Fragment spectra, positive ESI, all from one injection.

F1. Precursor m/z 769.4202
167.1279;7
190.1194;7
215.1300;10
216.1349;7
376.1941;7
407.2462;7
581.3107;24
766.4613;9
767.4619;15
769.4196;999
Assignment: Best ion formula, uncertain: C34H66NaO17+. Another ion of the same compound would help confirm this. RT = 222 s

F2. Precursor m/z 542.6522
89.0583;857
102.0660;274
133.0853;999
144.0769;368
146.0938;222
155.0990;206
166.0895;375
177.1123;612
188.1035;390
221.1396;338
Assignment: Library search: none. No formula scored well. Small ions: 133.0853 C6H13O3+, 102.0660 C3H8N3O+. Often a marker: 133.0853 (polyethylene glycol unit); isomers are possible. RT = 223 s

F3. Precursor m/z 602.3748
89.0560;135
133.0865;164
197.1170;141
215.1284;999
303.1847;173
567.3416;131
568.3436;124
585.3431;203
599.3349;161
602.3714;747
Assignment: Best ion formula, uncertain: C27H56NO13+. This scan alone may not settle the call. RT = 224 s
